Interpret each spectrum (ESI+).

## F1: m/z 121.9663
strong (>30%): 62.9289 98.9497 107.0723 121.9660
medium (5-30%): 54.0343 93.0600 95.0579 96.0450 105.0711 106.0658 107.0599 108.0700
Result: Reads as inorganic or metal-containing ion. This scan alone may not settle the call. Confidence 0.78. Retention time: 36.2 min.

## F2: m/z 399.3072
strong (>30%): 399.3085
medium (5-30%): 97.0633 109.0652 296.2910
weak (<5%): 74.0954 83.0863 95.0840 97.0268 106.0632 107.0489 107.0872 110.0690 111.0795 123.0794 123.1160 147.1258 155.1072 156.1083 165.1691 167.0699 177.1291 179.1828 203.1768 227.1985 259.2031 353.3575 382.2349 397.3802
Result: Low-mass fragments fit 155.1072 C9H15O2+, 109.0652 C7H9O+, 107.0489 C7H7O+. Retention time: 36.2 min.

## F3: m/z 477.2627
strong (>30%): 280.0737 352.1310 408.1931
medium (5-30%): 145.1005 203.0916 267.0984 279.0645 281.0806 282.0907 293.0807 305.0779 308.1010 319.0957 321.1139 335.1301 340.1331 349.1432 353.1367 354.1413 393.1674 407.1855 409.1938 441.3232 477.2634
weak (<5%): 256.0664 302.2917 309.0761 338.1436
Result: Fragment formulas: 349.1432 C22H21O4+, 319.0957 C20H15O4+, 293.0807 C18H13O4+, 281.0806 C17H13O4+, 279.0645 C17H11O4+, 203.0916 C9H15O5+. Best ion formula, uncertain: C30H37O5+. Confidence 0.57. Retention time: 36.2 min.

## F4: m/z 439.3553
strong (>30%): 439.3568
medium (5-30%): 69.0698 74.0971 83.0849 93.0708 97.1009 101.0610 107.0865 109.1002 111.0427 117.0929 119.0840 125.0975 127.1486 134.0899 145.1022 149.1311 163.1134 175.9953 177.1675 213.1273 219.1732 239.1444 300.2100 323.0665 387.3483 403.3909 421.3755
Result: Assigned ions: 127.1486 C9H19+, 109.1002 C8H13+, 107.0865 C8H11+, 93.0708 C7H9+, 83.0849 C6H11+, 69.0698 C5H9+. Best ion formula, uncertain: C30H47O2+. Retention time: 36.2 min.

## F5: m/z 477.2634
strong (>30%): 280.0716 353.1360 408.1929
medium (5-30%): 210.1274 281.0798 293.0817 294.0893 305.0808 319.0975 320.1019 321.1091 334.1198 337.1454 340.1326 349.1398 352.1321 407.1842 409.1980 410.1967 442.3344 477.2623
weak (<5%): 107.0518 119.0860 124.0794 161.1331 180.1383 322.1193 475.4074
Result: The ion is C30H37O5+. This scan alone may not settle the call. Retention time: 36.3 min.

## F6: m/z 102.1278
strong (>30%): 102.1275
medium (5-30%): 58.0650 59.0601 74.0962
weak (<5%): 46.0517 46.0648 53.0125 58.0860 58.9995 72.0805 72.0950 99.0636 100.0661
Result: Neutral losses: C2H4 to 74.0962, C4H8 to 46.0648. C6H16N+; most likely C6H15N as [M+H]+. No structure assigned. Likely class: Organonitrogen compounds. Confidence 0.89. Retention time: 36.3 min.
Candidates for C6H15N [M+H]+, with the chance of each: Triethylamine, CCN(CC)CC (0.55); other (0.45)

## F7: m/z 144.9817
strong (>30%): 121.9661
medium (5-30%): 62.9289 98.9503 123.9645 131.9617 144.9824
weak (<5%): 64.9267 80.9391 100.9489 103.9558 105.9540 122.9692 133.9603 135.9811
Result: Reads as inorganic or metal-containing ion. Confidence 0.80. Retention time: 36.3 min.

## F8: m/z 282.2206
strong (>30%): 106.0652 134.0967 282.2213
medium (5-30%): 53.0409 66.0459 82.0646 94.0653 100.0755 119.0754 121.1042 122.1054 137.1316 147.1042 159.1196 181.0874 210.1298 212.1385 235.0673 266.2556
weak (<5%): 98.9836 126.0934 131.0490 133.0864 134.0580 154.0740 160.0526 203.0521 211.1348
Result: [M+H]+ of C20H27N; a weak lead is DBDPA, CC(C)(C)c1ccc(Nc2ccc(C(C)(C)C)cc2)cc1 or something close to it. Likely class: Benzene and substituted derivatives. Confidence 0.57. Retention time: 36.3 min.
Candidates for C20H27N [M+H]+, with the chance of each: DBDPA, CC(C)(C)c1ccc(Nc2ccc(C(C)(C)C)cc2)cc1 (0.40); N-phenyl-4-(2,4,4-trimethylpentan-2-yl)aniline, CC(C)(C)CC(C)(C)c1ccc(Nc2ccccc2)cc1 (0.10); 4-butyl-N-(4-tert-butylphenyl)aniline, CCCCc1ccc(Nc2ccc(C(C)(C)C)cc2)cc1 (0.06); other (0.44)

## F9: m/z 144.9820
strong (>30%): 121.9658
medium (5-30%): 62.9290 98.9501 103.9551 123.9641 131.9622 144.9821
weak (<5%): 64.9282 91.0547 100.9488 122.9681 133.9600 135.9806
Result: Reads as inorganic or metal-containing ion. Confidence 0.80. Retention time: 36.3 min.

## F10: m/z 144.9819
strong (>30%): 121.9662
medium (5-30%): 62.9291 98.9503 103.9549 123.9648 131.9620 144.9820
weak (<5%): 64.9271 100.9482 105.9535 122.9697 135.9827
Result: Reads as inorganic or metal-containing ion. Confidence 0.80. Retention time: 36.3 min.

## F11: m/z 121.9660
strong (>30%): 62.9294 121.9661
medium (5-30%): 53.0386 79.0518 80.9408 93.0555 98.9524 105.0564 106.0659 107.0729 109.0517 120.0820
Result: Reads as inorganic or metal-containing ion. This scan alone may not settle the call. Confidence 0.78. Retention time: 36.3 min.

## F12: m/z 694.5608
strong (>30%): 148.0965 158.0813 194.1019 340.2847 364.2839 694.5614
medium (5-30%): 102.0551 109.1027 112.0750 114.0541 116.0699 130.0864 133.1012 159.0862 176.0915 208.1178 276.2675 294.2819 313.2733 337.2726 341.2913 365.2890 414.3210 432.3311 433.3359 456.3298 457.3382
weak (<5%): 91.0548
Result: Tentative formulas, best first: C41H76NO7+ 0.56. If right, neutral C41H75NO7, [M+H]+. Under C41H76NO7+: fragment formulas: 340.2847 C20H38NO3+, 194.1019 C7H16NO5+, 158.0813 C7H12NO3+. Retention time: 36.4 min.

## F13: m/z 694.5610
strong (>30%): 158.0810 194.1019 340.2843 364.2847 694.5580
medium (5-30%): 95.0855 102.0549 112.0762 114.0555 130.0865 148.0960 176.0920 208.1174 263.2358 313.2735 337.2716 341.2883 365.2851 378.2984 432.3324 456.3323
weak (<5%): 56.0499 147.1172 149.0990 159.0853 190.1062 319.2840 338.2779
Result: Low-mass fragments fit 158.0810 C7H12NO3+, 130.0865 C6H12NO2+, 112.0762 C6H10NO+, 102.0549 C4H8NO2+, 95.0855 C7H11+. Tentative formulas, best first: C41H76NO7+ 0.37. Retention time: 36.4 min.

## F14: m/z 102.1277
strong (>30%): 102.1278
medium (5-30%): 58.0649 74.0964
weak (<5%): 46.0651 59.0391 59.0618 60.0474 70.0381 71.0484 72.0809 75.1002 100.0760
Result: Neutral losses: C2H4 to 74.0964, C4H8 to 46.0651. Main product ions: 74.0964 C4H12N+, 72.0809 C4H10N+, 58.0649 C3H8N+. C6H16N+; most likely C6H15N as [M+H]+. No structure assigned. Likely class: Organonitrogen compounds. Confidence 0.89. Retention time: 36.4 min.
Candidates for C6H15N [M+H]+, with the chance of each: Triethylamine, CCN(CC)CC (0.54); other (0.46)

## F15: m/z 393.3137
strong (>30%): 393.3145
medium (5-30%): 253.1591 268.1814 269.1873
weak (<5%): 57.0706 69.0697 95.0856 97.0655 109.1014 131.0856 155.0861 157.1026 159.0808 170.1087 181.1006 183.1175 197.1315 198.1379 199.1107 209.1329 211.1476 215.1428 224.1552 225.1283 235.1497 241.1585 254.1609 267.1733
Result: C28H41O+; most likely C28H40O as [M+H]+. No structure assigned. Confidence 0.73. Retention time: 36.4 min.
Candidates for C28H40O [M+H]+, with the chance of each: Ergosta-4,6,8(14),22-tetraen-3-one, CC(C)C(C)C=CC(C)C1CCC2=C3C=CC4=CC(=O)CCC4(C)C3CCC21C (0.23); other (0.77)

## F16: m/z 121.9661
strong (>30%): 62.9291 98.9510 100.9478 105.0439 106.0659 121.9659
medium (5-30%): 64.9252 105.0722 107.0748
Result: Reads as inorganic or metal-containing ion. Confidence 0.80. Retention time: 36.4 min.

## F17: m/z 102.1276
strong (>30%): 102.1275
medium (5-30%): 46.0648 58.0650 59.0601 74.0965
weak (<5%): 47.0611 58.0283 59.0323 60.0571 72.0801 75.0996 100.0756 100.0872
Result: Neutral losses: C2H4 to 74.0965, C4H8 to 46.0648. Main product ions: 74.0965 C4H12N+, 58.0650 C3H8N+, 46.0648 C2H8N+. C6H16N+; most likely C6H15N as [M+H]+. No structure assigned. Likely class: Organonitrogen compounds. Confidence 0.90. Retention time: 36.4 min.
Candidates for C6H15N [M+H]+, with the chance of each: Triethylamine, CCN(CC)CC (0.55); other (0.45)

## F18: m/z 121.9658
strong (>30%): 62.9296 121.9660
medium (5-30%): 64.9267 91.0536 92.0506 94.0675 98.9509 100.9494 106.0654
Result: Reads as inorganic or metal-containing ion. Confidence 0.80. Retention time: 36.4 min.

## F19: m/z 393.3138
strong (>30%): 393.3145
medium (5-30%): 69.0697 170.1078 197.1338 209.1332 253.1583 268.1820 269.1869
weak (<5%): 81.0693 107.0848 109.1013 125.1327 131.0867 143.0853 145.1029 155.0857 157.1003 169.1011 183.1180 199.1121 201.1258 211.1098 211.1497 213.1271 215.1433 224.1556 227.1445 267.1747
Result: Fragment formulas: 253.1583 C18H21O+, 69.0697 C5H9+. C28H41O+; most likely C28H40O as [M+H]+. No structure assigned. Confidence 0.73. Retention time: 36.4 min.
Candidates for C28H40O [M+H]+, with the chance of each: Ergosta-4,6,8(14),22-tetraen-3-one, CC(C)C(C)C=CC(C)C1CCC2=C3C=CC4=CC(=O)CCC4(C)C3CCC21C (0.23); other (0.77)

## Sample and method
Source: Stereospermum acuminatissimum
Study design: Dereplication of iridoid-type compounds in an extract of Stereospermum acuminatissimum using GNPS molecular networking.
Project: extraction of irridoids from stereospermum genus.
